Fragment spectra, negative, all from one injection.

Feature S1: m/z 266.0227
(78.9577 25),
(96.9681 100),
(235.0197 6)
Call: Candidate ion formulas, none certain: C9H13ClNO4S- 0.09. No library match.

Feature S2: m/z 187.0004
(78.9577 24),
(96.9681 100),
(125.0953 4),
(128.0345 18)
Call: Likely formula C3H9O7P ([M-H]-, ion C3H8O7P-). This scan alone may not settle the call.
Candidates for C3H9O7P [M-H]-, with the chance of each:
  1,2,3-trihydroxypropyl dihydrogen phosphate, O=P(O)(O)OC(O)C(O)CO 0.08
  [(2R)-2,3,3-trihydroxypropyl] dihydrogen phosphate, O=P(O)(O)OCC(O)C(O)O 0.07
  not listed 0.85

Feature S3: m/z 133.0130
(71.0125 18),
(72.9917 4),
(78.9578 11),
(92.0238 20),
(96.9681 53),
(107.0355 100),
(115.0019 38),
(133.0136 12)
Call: Mass differences fit H2O to 115.0019. Likely formula C4H6O5 ([M-H]-, ion C4H5O5-). Some main peaks are unassigned, so the spectrum may be mixed.

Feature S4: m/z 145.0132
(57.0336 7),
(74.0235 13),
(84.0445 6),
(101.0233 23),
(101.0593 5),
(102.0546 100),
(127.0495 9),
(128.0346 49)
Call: Mass differences fit CO2 to 101.0233. Peaks explained: 101.0233 C4H5O3-, 57.0336 C3H5O-. Ion formula C5H5O5-; adduct and structure open. Some main peaks are unassigned, so the spectrum may be mixed.

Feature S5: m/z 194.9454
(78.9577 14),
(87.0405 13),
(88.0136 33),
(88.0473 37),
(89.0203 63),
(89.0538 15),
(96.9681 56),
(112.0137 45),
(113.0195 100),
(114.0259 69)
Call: Likely inorganic or metal-containing ion. This scan alone may not settle the call.

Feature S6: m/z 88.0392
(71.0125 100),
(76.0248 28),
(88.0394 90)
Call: Mass differences fit NH3 to 71.0125. Likely formula C3H7NO2 ([M-H]-, ion C3H6NO2-).
Candidates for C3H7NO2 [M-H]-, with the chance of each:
  Lactamide, CC(O)C(N)=O 0.07
  Alanine, CC(N)C(=O)O 0.07
  not listed 0.86

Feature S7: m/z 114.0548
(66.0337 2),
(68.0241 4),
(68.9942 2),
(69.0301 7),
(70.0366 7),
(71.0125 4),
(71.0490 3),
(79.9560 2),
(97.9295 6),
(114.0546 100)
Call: Mass differences fit HNCO to 71.0490. Ion formula C5H8NO2-; adduct and structure open. This scan alone may not settle the call.

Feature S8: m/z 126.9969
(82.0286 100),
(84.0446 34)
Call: No confident formula. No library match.

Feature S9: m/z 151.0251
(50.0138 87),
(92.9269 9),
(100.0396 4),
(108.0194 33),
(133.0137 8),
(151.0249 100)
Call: Mass differences fit HNCO to 108.0194. Likely formula C5H4N4O2 ([M-H]-, ion C5H3N4O2-).

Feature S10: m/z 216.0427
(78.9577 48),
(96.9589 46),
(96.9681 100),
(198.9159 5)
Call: Tentative composition C8H11NO4P-.

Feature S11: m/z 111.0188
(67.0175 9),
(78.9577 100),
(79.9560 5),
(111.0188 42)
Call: Tentative composition C4H3N2O2-. This scan alone may not settle the call. Some main peaks are unassigned, so the spectrum may be mixed.

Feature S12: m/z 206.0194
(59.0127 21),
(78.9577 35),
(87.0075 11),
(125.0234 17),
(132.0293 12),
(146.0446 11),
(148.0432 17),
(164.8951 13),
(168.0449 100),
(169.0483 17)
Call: Low-mass fragments fit 87.0075 C3H3O3-, 59.0127 C2H3O2-. No confident formula. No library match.

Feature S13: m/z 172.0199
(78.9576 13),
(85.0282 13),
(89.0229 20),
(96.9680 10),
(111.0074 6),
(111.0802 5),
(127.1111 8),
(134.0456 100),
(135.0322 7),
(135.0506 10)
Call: Tentative composition C5H5ClN5-. What was isolated is the M+2 isotope of that ion.

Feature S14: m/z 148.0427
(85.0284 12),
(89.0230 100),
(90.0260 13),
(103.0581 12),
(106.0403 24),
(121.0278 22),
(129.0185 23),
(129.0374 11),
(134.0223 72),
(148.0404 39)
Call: Low-mass fragments fit 85.0284 C4H5O2-. No confident formula. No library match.

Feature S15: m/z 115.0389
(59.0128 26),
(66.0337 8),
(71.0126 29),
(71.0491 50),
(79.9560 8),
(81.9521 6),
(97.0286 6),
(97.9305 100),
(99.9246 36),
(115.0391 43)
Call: Mass differences fit CO2 to 71.0491. Likely formula C5H8O3 ([M-H]-, ion C5H7O3-).

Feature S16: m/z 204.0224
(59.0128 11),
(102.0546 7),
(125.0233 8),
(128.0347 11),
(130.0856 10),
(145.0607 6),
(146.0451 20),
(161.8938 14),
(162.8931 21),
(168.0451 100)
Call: Mass differences fit HCl to 168.0451. No confident formula. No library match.

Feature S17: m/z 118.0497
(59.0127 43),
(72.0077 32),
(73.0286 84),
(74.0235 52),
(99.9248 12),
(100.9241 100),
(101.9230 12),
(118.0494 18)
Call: Mass differences fit CH3NO to 73.0286, C2H6O to 72.0077. Likely formula C4H9NO3 ([M-H]-, ion C4H8NO3-).
Candidates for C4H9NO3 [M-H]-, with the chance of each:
  threonine, CC(O)C(N)C(=O)O 0.44
  O-methylserine, COCC(N)C(=O)O 0.15
  1-nitrosobutane-2,3-diol, CC(O)C(O)CN=O 0.03
  not listed 0.38

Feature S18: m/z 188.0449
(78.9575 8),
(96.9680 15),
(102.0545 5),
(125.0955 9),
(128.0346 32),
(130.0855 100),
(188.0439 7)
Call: Low-mass fragments fit 128.0346 C5H6NO3-, 102.0545 C4H8NO2-. No confident formula. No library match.

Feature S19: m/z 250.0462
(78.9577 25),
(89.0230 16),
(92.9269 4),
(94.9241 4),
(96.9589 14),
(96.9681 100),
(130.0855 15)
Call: Tentative composition C6H14NNaO6P-. This ion alone may not settle the call.

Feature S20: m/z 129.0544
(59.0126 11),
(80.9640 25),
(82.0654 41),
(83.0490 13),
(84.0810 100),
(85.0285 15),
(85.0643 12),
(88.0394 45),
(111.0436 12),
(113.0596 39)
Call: Mass differences fit H2O to 111.0436, CO2 to 85.0643, CH2O2 to 83.0490. Ion formula C6H9O3-; adduct and structure open.

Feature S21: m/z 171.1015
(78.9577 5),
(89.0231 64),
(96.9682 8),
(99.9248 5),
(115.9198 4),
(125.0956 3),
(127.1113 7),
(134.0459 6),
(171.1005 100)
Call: Mass differences fit CO2 to 127.1113. Tentative composition C9H15O3-. This spectrum alone may not be enough to confirm it.

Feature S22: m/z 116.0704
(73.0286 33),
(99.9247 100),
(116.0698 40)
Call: Likely formula C5H11NO2 ([M-H]-, ion C5H10NO2-). Some main peaks are unassigned, so the spectrum may be mixed.

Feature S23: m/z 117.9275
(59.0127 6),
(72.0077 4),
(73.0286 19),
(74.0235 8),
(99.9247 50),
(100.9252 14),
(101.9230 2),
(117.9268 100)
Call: Likely inorganic or metal-containing ion.

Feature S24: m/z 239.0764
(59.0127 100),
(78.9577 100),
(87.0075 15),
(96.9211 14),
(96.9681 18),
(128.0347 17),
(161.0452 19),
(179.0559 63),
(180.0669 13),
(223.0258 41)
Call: Mass differences fit C6H12O6 to 59.0127. Tentative composition C8H15O8-. This ion alone may not settle the call.

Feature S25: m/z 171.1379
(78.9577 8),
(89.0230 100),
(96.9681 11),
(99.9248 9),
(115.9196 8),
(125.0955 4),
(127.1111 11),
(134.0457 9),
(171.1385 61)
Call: Peaks explained: 127.1111 C8H15O-, 125.0955 C8H13O-. Likely formula C10H20O2 ([M-H]-, ion C10H19O2-).

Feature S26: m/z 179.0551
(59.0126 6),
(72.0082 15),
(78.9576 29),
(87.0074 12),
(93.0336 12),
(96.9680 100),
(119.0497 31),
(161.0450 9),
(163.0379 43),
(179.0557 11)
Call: Ion formula C6H11O6-; adduct and structure open. Some main peaks are unassigned, so the spectrum may be mixed.

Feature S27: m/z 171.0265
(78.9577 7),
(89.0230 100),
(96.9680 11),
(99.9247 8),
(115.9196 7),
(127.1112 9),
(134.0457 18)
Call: Likely formula C4H8O3 ([M-H+HCOONa]-, ion C5H8NaO5-). This ion alone may not settle the call.

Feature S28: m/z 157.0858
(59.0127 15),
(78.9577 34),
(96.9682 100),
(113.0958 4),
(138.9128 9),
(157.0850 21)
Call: Ion formula C8H13O3-; adduct and structure open. Some main peaks are unassigned, so the spectrum may be mixed.

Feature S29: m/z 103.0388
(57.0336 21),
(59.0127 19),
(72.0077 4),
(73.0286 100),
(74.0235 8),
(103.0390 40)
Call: Mass differences fit CH2O to 73.0286, CH2O2 to 57.0336. Ion formula C4H7O3-; adduct and structure open. This scan alone may not settle the call.

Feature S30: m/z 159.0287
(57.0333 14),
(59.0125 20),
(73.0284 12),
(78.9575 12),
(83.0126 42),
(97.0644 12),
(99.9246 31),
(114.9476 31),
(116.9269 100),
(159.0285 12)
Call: Mass differences fit C3H2O3 to 73.0284. Ion formula C6H7O5-; adduct and structure open.

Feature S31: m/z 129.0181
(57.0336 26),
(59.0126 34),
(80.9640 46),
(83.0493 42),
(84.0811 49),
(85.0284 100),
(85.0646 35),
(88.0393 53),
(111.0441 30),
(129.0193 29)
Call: Mass differences fit CO2 to 85.0284. Tentative composition C5H5O4-. This spectrum alone may not be enough to confirm it.

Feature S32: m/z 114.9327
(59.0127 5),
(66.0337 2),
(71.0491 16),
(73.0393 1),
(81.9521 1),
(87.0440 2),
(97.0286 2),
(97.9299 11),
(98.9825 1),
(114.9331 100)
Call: No confident formula. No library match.

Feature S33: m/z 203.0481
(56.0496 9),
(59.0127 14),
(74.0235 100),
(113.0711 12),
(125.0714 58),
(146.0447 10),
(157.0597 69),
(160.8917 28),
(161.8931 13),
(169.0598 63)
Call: Mass differences fit H2S to 169.0598. Tentative composition C7H11N2O3S-. This spectrum alone may not be enough to confirm it.
Candidates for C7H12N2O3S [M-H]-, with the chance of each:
  O=C(O)CNC(=O)C1CCSCN1 (in silico) 0.07
  2-[(2-methyl-1,3-thiazolidine-4-carbonyl)amino]acetic acid, CC1NC(C(=O)NCC(=O)O)CS1 0.03
  not listed 0.90

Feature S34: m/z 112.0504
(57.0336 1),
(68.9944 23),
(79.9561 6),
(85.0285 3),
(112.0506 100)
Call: Tentative composition C4H6N3O-.

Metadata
Organism listed for the study: Rattus norvegicus
MS platform: Thermo Q Exactive HF-X Orbitrap
Method: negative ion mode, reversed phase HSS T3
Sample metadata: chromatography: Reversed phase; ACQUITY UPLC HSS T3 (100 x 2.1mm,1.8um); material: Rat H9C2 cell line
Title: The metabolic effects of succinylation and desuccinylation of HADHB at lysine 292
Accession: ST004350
